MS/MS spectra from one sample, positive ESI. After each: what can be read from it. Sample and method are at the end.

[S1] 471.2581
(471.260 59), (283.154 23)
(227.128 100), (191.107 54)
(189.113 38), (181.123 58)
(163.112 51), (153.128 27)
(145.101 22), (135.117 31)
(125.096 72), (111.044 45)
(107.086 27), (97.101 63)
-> C24H39O9+; most likely C24H38O9 as [M+H]+. No structure assigned. It comes off at 243 s.
Annotated peaks: m/z 97.101 C7H13+; m/z 107.086 C8H11+; m/z 111.044 C6H7O2+; m/z 125.096 C8H13O+; m/z 135.117 C10H15+; m/z 145.101 C11H13+; m/z 153.128 C10H17O+; m/z 163.112 C11H15O+; m/z 181.123 C11H17O2+; m/z 189.113 C9H17O4+; m/z 191.107 C12H15O2+; m/z 227.128 C12H19O4+; m/z 283.154 C15H23O5+; m/z 471.260 C24H39O9+ (precursor)

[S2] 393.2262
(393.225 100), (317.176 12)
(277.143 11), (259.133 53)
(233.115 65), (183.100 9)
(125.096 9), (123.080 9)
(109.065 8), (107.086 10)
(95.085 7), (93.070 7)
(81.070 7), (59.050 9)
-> Tentative composition C20H34NaO6+. A better scan would help confirm this. It comes off at 242 s.
Annotated peaks: m/z 59.050 C3H7O+; m/z 81.070 C6H9+; m/z 93.070 C7H9+; m/z 95.085 C7H11+; m/z 107.086 C8H11+; m/z 109.065 C7H9O+; m/z 123.080 C8H11O+; m/z 125.096 C8H13O+; m/z 183.100 C8H16NaO3+; m/z 233.115 C12H18NaO3+; m/z 393.225 C20H34NaO6+ (precursor)

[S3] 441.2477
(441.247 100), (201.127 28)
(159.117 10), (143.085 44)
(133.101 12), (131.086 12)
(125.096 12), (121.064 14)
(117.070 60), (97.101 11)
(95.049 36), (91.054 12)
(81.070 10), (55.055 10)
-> Tentative composition C21H38NaO8+. Another ion of the same compound would help confirm this. It comes off at 243 s.
Annotated peaks: m/z 55.055 C4H7+; m/z 81.070 C6H9+; m/z 91.054 C7H7+; m/z 95.049 C6H7O+; m/z 97.101 C7H13+; m/z 117.070 C9H9+; m/z 121.064 C8H9O+; m/z 125.096 C8H13O+; m/z 131.086 C10H11+; m/z 133.101 C10H13+; m/z 143.085 C11H11+; m/z 159.117 C12H15+; m/z 201.127 C14H17O+; m/z 441.247 C21H38NaO8+ (precursor)

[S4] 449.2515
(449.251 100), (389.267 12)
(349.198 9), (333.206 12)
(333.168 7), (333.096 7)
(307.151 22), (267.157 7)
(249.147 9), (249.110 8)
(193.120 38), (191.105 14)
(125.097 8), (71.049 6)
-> C23H38NaO7+; most likely C23H38O7 as [M+Na]+. No structure assigned. It comes off at 241 s.
Annotated peaks: m/z 71.049 C4H7O+; m/z 125.097 C8H13O+; m/z 191.105 C10H16NaO2+; m/z 193.120 C10H18NaO2+; m/z 249.110 C12H18NaO4+; m/z 249.147 C13H22NaO3+; m/z 267.157 C13H24NaO4+; m/z 307.151 C15H24NaO5+; m/z 333.168 C17H26NaO5+; m/z 333.206 C20H29O4+; m/z 349.198 C18H30NaO5+; m/z 449.251 C23H38NaO7+ (precursor)

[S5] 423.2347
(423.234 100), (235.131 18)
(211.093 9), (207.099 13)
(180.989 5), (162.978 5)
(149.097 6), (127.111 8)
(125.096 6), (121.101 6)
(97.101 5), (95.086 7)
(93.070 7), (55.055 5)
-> C21H36NaO7+; most likely C21H36O7 as [M+Na]+. No structure assigned. A better scan would help confirm this. It comes off at 243 s.
Annotated peaks: m/z 55.055 C4H7+; m/z 93.070 C7H9+; m/z 95.086 C7H11+; m/z 97.101 C7H13+; m/z 121.101 C9H13+; m/z 125.096 C8H13O+; m/z 127.111 C8H15O+; m/z 149.097 C10H13O+; m/z 207.099 C10H16NaO3+; m/z 235.131 C12H20NaO3+; m/z 423.234 C21H36NaO7+ (precursor)

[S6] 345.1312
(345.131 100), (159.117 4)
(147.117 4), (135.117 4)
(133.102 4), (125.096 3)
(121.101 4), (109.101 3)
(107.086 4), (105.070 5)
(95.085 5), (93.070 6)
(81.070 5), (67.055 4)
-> Tentative composition C17H22NaO6+. It comes off at 246 s.
Annotated peaks: m/z 67.055 C5H7+; m/z 81.070 C6H9+; m/z 93.070 C7H9+; m/z 95.085 C7H11+; m/z 105.070 C8H9+; m/z 107.086 C8H11+; m/z 109.101 C8H13+; m/z 121.101 C9H13+; m/z 125.096 C8H13O+; m/z 133.102 C10H13+; m/z 135.117 C10H15+; m/z 147.117 C11H15+; m/z 159.117 C12H15+; m/z 345.131 C17H22NaO6+ (precursor)

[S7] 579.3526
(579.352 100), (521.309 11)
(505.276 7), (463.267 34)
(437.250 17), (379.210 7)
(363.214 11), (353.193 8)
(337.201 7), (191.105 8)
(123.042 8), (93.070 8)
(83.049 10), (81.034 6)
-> Low-mass fragments fit 93.070 C7H9+, 83.049 C5H7O+, 81.034 C5H5O+. Formula: undetermined. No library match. It comes off at 238 s.

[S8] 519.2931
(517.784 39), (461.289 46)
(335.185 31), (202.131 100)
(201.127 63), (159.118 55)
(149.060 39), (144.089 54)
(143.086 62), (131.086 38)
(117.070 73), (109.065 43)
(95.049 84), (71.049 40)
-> C27H44NaO8+; most likely C27H44O8 as [M+Na]+. No structure assigned. A better scan would help confirm this. It comes off at 244 s.
Annotated peaks: m/z 71.049 C4H7O+; m/z 95.049 C6H7O+; m/z 109.065 C7H9O+; m/z 117.070 C9H9+; m/z 131.086 C10H11+; m/z 143.086 C11H11+; m/z 149.060 C9H9O2+; m/z 159.118 C12H15+; m/z 201.127 C14H17O+; m/z 335.185 C19H27O5+; m/z 461.289 C27H41O6+ loss of H3NaO2
Ranked candidates for C27H44O8 [M+Na]+: muristerone a, CC(C)CCC(O)C(C)(O)C1CCC2(O)C3=CC(=O)C4(O)CC(O)C(O)CC4(C)C3C(O)CC12C, p=5%; CC(C)(O)CCC(O)C(C)(O)C1CCC2(O)C3=CC(=O)C4(O)CC(O)C(O)CC4(C)C3CCC12C, p=5%; Turkesterone, CC(C)(O)CCC(O)C(C)(O)C1CCC2(O)C3=CC(=O)C4CC(O)C(O)CC4(C)C3C(O)CC12C, p=4%; other, p=86%

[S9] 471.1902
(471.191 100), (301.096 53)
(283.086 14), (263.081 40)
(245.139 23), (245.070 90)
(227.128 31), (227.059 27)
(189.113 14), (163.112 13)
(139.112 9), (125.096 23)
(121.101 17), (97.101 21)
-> Low-mass fragments fit 163.112 C11H15O+, 139.112 C9H15O+, 125.096 C8H13O+, 121.101 C9H13+, 97.101 C7H13+. Formula: undetermined. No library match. It comes off at 240 s.

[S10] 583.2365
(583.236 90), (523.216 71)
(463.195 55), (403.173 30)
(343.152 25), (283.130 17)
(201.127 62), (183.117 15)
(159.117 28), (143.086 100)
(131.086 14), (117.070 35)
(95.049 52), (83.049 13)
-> Tentative composition C26H40NaO13+. It comes off at 244 s.
Annotated peaks: m/z 83.049 C5H7O+; m/z 95.049 C6H7O+; m/z 117.070 C9H9+; m/z 131.086 C10H11+; m/z 143.086 C11H11+; m/z 159.117 C12H15+; m/z 183.117 C14H15+; m/z 201.127 C14H17O+; m/z 283.130 C16H20NaO3+; m/z 343.152 C18H24NaO5+; m/z 403.173 C20H28NaO7+; m/z 463.195 C22H32NaO9+; m/z 523.216 C24H36NaO11+ loss of C2H4O2; m/z 583.236 C26H40NaO13+ (precursor)

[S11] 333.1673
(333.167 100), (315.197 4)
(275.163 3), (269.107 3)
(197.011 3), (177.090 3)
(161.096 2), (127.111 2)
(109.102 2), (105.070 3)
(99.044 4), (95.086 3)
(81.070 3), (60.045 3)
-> Tentative composition C17H26NaO5+. A better scan would help confirm this. It comes off at 246 s.
Annotated peaks: m/z 81.070 C6H9+; m/z 95.086 C7H11+; m/z 99.044 C5H7O2+; m/z 105.070 C8H9+; m/z 109.102 C8H13+; m/z 127.111 C8H15O+; m/z 161.096 C11H13O+; m/z 275.163 C15H24NaO3+ loss of C2H2O2; m/z 333.167 C17H26NaO5+ (precursor)

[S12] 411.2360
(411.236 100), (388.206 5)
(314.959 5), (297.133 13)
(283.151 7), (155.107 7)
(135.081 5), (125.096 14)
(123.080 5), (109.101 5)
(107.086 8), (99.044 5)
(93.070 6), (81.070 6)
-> Ion formula C22H35O7+; adduct and structure open. A better scan would help confirm this. It comes off at 244 s.
Annotated peaks: m/z 81.070 C6H9+; m/z 93.070 C7H9+; m/z 99.044 C5H7O2+; m/z 107.086 C8H11+; m/z 109.101 C8H13+; m/z 123.080 C8H11O+; m/z 125.096 C8H13O+; m/z 135.081 C9H11O+; m/z 155.107 C9H15O2+; m/z 297.133 C15H21O6+; m/z 411.236 C22H35O7+ (precursor)
Ranked candidates for C22H34O7 [M+H]+: CC1(C)OCC2OC3CC4OC5CCCC(=O)OC5(C)CC4(C)OC3CCC2O1, p=6%; Botcinin K, CCCCCC=CC(=O)OC1C(C)C2OC(=O)C(C)C(O)C2(C)OC1(C)C(C)=O, p=5%; other, p=89%

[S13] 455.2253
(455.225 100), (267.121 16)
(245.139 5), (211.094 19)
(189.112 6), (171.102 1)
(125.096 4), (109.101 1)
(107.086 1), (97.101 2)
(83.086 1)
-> Tentative composition C21H36NaO9+. It comes off at 237 s.
Annotated peaks: m/z 83.086 C6H11+; m/z 97.101 C7H13+; m/z 107.086 C8H11+; m/z 109.101 C8H13+; m/z 125.096 C8H13O+; m/z 171.102 C9H15O3+; m/z 189.112 C9H17O4+; m/z 211.094 C9H16NaO4+; m/z 245.139 C12H21O5+; m/z 267.121 C12H20NaO5+; m/z 455.225 C21H36NaO9+ (precursor)

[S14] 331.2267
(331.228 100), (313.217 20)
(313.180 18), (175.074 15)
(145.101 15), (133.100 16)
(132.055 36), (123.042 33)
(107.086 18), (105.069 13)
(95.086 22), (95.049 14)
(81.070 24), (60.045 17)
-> Ion formula C21H31O3+; adduct and structure open. Possibly formed in the source. It comes off at 242 s.

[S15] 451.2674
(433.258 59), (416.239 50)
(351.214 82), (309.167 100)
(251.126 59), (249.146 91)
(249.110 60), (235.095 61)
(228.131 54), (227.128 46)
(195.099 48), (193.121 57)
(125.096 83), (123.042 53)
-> Tentative composition C23H40NaO7+. A better scan would help confirm this. It comes off at 238 s.
Annotated peaks: m/z 123.042 C5H8NaO2+; m/z 125.096 C8H13O+; m/z 193.121 C10H18NaO2+; m/z 195.099 C9H16NaO3+; m/z 227.128 C12H19O4+; m/z 235.095 C11H16NaO4+; m/z 249.110 C12H18NaO4+; m/z 249.146 C13H22NaO3+; m/z 251.126 C12H20NaO4+; m/z 309.167 C15H26NaO5+; m/z 351.214 C18H32NaO5+

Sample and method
Organism or sample type: Homo sapiens
MS platform: Q Exactive
Preparation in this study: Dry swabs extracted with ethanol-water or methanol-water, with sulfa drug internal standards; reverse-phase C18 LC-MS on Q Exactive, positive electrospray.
Sample: material: saliva swab; treatment: bacteriophage therapy with antibiotics; method: C18 reverse phase, positive ESI, Q Exactive; time: day 18; clinical group: Staphylococcus aureus device infection; extract: methanol-water (4:1)
Data set: Bacteriophage
Repository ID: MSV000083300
